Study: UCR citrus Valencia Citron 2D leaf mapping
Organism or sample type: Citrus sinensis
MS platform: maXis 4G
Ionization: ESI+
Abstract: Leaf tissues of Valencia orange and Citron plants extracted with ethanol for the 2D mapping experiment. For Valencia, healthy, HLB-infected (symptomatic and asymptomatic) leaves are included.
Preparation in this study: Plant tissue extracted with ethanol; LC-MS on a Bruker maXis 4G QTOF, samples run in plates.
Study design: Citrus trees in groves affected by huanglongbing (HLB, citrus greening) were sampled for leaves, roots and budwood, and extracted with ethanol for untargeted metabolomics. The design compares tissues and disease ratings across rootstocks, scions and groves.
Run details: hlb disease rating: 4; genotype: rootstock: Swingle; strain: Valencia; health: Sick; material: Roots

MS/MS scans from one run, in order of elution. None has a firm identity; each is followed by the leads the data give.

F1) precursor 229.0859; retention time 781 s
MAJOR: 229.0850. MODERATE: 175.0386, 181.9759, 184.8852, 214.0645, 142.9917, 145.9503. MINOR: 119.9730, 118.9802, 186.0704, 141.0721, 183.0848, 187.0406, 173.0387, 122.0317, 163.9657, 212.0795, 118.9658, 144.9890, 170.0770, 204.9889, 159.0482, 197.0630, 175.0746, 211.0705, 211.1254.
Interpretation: The ion is C14H13O3+.

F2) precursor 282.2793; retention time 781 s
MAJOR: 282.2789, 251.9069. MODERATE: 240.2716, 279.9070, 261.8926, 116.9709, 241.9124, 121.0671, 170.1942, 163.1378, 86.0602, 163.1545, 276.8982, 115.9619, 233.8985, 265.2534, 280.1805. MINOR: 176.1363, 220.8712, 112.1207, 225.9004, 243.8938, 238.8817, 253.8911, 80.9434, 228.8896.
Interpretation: Best ion formula, uncertain: C18H36NO+. Some main peaks are unassigned, so the spectrum may be mixed.

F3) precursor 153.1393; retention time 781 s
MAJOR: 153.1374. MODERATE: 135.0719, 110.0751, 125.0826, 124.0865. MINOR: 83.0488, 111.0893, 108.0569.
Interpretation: Best ion formula, uncertain: C9H17N2+. This scan alone may not settle the call.

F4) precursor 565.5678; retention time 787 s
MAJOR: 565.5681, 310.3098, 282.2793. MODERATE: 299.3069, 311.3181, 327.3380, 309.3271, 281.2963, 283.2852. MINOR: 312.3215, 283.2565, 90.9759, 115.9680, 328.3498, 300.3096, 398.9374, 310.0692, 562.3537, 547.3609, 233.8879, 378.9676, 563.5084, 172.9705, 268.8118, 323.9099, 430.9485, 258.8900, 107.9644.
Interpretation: [M+H]+ of C36H72N2O2; probably N-[2-(hexadecanoylamino)ethyl]octadecanamide, CCCCCCCCCCCCCCCCCC(=O)NCCNC(=O)CCCCCCCCCCCCCCC or a near isomer.
Candidates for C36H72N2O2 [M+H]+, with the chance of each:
- N-[2-(hexadecanoylamino)ethyl]octadecanamide, CCCCCCCCCCCCCCCCCC(=O)NCCNC(=O)CCCCCCCCCCCCCCC, p=0.72
- other, p=0.28
Peak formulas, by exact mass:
- 281.2963 = C18H37N2+
- 282.2793 = C18H36NO+
- 299.3069 = C18H39N2O+
- 309.3271 = C20H41N2+
- 310.3098 = C20H40NO+
- 327.3380 = C20H43N2O+
- 565.5681 = precursor

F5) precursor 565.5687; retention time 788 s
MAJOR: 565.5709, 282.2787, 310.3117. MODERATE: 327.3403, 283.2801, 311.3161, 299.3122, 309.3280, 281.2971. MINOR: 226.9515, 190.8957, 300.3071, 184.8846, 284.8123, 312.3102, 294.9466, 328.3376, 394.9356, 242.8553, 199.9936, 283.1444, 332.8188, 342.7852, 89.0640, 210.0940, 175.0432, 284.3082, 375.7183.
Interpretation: Ranked ion formulas (unconfirmed): C36H73N2O2+, score 0.26. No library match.

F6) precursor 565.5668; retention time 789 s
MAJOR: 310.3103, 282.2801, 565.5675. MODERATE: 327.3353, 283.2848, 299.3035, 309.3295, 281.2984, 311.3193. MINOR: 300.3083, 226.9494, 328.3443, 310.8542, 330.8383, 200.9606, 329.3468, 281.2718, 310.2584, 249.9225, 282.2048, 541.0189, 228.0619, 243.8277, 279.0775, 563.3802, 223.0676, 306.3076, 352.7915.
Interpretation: [M+H]+ of C36H72N2O2; probably N-[2-(hexadecanoylamino)ethyl]octadecanamide, CCCCCCCCCCCCCCCCCC(=O)NCCNC(=O)CCCCCCCCCCCCCCC or a near isomer. This scan alone may not settle the call.
Candidates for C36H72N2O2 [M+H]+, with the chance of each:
- N-[2-(hexadecanoylamino)ethyl]octadecanamide, CCCCCCCCCCCCCCCCCC(=O)NCCNC(=O)CCCCCCCCCCCCCCC, p=0.74
- other, p=0.26
Peak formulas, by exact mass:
- 282.2801 = C18H36NO+
- 310.3103 = C20H40NO+
- 565.5675 = precursor

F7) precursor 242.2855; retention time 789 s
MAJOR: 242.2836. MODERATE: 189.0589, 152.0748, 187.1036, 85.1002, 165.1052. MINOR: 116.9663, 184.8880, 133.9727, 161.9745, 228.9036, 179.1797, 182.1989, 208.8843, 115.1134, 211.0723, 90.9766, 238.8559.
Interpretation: Best ion formula, uncertain: C16H36N+. This scan alone may not settle the call.

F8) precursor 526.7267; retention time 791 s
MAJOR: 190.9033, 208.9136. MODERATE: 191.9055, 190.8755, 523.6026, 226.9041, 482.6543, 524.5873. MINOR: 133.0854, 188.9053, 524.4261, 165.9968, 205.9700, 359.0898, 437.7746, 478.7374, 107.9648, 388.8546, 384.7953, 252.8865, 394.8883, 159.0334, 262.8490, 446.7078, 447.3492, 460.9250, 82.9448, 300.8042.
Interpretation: Likely inorganic or metal-containing ion.

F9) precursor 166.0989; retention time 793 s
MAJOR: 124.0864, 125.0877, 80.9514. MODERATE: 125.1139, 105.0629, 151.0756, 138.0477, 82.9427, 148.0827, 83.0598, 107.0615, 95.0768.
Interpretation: Fragments with one fitting formula: 124.0864 C6H10N3+, 83.0598 C4H7N2+. No confident formula. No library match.

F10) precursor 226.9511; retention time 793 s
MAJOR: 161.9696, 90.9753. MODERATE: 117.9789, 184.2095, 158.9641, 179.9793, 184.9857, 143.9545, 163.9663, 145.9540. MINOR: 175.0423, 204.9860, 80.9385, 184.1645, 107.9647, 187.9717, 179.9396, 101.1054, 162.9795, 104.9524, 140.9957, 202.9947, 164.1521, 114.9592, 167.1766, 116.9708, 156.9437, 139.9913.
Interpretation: Likely inorganic or metal-containing ion.

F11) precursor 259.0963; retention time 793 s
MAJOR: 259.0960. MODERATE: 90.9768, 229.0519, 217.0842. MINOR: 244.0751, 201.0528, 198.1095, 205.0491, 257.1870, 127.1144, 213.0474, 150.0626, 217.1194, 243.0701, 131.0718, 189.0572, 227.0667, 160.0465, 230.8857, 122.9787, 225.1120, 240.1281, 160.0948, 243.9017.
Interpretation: Best ion formula, uncertain: C15H15O4+.

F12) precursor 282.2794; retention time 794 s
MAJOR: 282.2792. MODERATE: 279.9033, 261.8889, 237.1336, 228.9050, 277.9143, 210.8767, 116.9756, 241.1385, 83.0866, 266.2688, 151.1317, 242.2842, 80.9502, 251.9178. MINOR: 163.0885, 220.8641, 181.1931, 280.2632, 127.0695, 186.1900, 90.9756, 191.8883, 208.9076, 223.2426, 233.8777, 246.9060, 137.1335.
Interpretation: Best ion formula, uncertain: C18H36NO+. Some main peaks are unassigned, so the spectrum may be mixed.

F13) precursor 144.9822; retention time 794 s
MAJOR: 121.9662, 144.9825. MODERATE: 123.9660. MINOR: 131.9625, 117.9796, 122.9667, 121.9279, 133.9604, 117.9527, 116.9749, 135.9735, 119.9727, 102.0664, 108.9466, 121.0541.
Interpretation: Likely inorganic or metal-containing ion.

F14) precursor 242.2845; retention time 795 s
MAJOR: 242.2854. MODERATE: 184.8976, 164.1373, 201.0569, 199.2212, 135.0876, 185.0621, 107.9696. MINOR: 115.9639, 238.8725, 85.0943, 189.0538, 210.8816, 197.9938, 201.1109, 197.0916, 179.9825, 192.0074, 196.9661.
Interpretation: Best ion formula, uncertain: C16H36N+.

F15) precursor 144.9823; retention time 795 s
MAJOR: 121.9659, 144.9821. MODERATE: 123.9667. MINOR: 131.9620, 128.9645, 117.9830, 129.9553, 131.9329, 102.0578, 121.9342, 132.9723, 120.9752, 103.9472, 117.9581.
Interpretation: Likely inorganic or metal-containing ion.

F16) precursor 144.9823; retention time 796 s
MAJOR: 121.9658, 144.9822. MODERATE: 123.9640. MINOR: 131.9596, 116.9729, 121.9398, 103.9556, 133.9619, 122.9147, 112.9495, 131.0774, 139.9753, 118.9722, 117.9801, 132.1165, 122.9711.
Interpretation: Likely inorganic or metal-containing ion.

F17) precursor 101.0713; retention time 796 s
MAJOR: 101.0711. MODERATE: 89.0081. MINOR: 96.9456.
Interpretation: Best ion formula, uncertain: C4H9N2O+. This scan alone may not settle the call.

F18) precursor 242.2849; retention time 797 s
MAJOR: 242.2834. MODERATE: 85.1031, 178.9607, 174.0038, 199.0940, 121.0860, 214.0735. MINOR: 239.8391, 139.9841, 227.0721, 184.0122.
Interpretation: Best ion formula, uncertain: C16H36N+.

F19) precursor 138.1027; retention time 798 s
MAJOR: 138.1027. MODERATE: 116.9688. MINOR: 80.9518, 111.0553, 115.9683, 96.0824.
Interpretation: The ion is C7H12N3+. This scan alone may not settle the call.
